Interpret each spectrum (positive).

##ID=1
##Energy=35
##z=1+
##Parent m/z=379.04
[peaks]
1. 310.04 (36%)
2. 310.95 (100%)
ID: Reads as inorganic or metal-containing ion. A better scan would help confirm this. (p = 0.78). It comes off at 7.2 min.

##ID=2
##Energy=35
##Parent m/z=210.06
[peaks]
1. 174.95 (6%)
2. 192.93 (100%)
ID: Reads as inorganic or metal-containing ion. A better scan would help confirm this. (p = 0.78). It comes off at 8.0 min.

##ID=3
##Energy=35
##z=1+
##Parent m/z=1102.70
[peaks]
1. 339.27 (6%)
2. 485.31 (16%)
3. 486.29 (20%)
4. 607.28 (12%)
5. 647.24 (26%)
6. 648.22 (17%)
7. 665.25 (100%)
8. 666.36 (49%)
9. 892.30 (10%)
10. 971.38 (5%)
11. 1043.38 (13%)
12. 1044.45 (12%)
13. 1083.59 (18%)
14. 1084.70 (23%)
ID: Tentatively Aureobasidin A, CCC(C)C1NC(=O)C2CCCN2C(=O)C(Cc2ccccc2)N(C)C(=O)C(Cc2ccccc2)NC(=O)C(C(C)C)N(C)C(=O)C(C(C)CC)OC(=O)C(C(C)(C)O)N(C)C(=O)C(CC(C)C)NC(=O)C(C(C)C)N(C)C1=O or a related isomer (C60H92N8O11, [M+H]+). The selected precursor is its M+1 isotope peak. (p = 0.52). It comes off at 7.3 min.

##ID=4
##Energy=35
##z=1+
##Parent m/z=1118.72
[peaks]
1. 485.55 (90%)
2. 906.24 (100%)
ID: Best ion formula, uncertain: C60H96N9O11+. This ion alone may not settle the call. It comes off at 7.7 min.

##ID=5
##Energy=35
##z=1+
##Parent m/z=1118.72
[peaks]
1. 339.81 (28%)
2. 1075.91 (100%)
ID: Best ion formula, uncertain: C60H96N9O11+. This ion alone may not settle the call. It comes off at 7.4 min.

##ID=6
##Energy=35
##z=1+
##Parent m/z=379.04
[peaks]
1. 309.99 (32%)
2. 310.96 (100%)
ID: Reads as inorganic or metal-containing ion. A better scan would help confirm this. (p = 0.78). It comes off at 7.1 min.

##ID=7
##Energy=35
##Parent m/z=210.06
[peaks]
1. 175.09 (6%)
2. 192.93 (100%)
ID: Reads as inorganic or metal-containing ion. A better scan would help confirm this. (p = 0.78). It comes off at 7.9 min.

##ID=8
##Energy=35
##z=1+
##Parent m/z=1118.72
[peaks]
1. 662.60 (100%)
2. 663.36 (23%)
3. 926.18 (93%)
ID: Tentatively Aureobasidin A, CCC(C)C1NC(=O)C2CCCN2C(=O)C(Cc2ccccc2)N(C)C(=O)C(Cc2ccccc2)NC(=O)C(C(C)C)N(C)C(=O)C(C(C)CC)OC(=O)C(C(C)(C)O)N(C)C(=O)C(CC(C)C)NC(=O)C(C(C)C)N(C)C1=O or a related isomer (C60H92N8O11, [M+NH4]+). This ion alone may not settle the call. (p = 0.52). It comes off at 7.7 min.

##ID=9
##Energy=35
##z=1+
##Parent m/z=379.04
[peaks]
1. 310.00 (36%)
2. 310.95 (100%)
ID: Reads as inorganic or metal-containing ion. A better scan would help confirm this. (p = 0.78). It comes off at 7.4 min.

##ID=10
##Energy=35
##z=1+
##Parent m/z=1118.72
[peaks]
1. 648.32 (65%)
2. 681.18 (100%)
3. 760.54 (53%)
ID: Best ion formula, uncertain: C60H96N9O11+. This ion alone may not settle the call. (p = 0.80). It comes off at 7.3 min.

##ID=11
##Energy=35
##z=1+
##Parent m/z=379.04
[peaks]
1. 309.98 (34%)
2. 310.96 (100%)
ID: Reads as inorganic or metal-containing ion. A better scan would help confirm this. (p = 0.78). It comes off at 7.2 min.

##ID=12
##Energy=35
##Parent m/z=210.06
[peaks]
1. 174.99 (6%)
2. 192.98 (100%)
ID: Reads as inorganic or metal-containing ion. A better scan would help confirm this. (p = 0.78). It comes off at 7.9 min.

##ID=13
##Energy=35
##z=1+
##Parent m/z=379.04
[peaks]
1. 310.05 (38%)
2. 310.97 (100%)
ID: Reads as inorganic or metal-containing ion. A better scan would help confirm this. (p = 0.78). It comes off at 7.3 min.

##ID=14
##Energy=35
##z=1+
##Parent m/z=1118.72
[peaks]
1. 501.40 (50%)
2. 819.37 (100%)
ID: Best ion formula, uncertain: C60H96N9O11+. This ion alone may not settle the call. It comes off at 7.8 min.

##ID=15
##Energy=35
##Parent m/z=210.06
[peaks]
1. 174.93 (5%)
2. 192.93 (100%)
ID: Reads as inorganic or metal-containing ion. A better scan would help confirm this. (p = 0.78). It comes off at 7.9 min.

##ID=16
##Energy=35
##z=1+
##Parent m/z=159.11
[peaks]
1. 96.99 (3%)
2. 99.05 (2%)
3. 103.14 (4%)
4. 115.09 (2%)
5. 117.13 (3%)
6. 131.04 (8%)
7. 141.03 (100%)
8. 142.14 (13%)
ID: Ion formula C7H15N2O2+; adduct and structure open. A better scan would help confirm this. It comes off at 7.1 min.

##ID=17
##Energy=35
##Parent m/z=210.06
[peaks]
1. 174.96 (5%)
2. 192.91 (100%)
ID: Reads as inorganic or metal-containing ion. A better scan would help confirm this. (p = 0.78). It comes off at 8.0 min.

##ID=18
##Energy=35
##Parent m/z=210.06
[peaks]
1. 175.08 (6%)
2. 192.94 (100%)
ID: Reads as inorganic or metal-containing ion. A better scan would help confirm this. (p = 0.78). It comes off at 7.8 min.

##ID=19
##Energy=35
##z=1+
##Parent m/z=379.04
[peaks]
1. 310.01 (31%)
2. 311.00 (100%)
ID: Reads as inorganic or metal-containing ion. A better scan would help confirm this. (p = 0.78). It comes off at 7.4 min.

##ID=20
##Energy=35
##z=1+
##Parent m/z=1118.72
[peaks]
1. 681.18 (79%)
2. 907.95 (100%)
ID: Best ion formula, uncertain: C60H96N9O11+. This ion alone may not settle the call. It comes off at 7.8 min.

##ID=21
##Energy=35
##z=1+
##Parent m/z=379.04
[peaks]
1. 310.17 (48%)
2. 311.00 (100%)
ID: Reads as inorganic or metal-containing ion. A better scan would help confirm this. (p = 0.78). It comes off at 7.3 min.

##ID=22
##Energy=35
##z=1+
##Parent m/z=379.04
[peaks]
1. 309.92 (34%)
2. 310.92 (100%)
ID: Reads as inorganic or metal-containing ion. A better scan would help confirm this. (p = 0.78). It comes off at 7.2 min.

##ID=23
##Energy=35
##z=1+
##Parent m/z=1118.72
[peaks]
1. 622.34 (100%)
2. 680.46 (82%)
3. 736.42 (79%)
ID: Best ion formula, uncertain: C60H96N9O11+. This ion alone may not settle the call. (p = 0.83). It comes off at 7.9 min.

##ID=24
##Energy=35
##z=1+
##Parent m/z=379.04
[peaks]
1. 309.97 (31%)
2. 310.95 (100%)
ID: Reads as inorganic or metal-containing ion. A better scan would help confirm this. (p = 0.78). It comes off at 7.5 min.

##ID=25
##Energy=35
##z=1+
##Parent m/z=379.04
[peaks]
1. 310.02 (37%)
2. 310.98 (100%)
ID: Reads as inorganic or metal-containing ion. A better scan would help confirm this. (p = 0.78). It comes off at 7.4 min.

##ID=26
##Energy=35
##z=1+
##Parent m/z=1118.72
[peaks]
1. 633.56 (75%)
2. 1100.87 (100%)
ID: Best ion formula, uncertain: C60H96N9O11+. This ion alone may not settle the call. It comes off at 7.8 min.

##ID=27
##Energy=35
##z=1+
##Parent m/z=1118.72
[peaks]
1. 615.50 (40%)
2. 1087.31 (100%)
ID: Best ion formula, uncertain: C60H96N9O11+. This ion alone may not settle the call. It comes off at 7.8 min.

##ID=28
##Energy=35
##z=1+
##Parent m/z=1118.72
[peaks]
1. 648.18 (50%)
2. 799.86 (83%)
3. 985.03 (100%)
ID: Best ion formula, uncertain: C60H96N9O11+. This ion alone may not settle the call. It comes off at 7.5 min.

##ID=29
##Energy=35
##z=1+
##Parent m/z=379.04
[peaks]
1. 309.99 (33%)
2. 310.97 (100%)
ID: Reads as inorganic or metal-containing ion. A better scan would help confirm this. (p = 0.78). It comes off at 7.3 min.

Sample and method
Study organism: Brassica oleracea var. capitata
MS platform: LTQ-FT (Thermo Fisher Scientific)
Sample metadata: organism: Brassica oleracea var. capitata; cultivar: Kinkei201gou; tissue: leaf
Project: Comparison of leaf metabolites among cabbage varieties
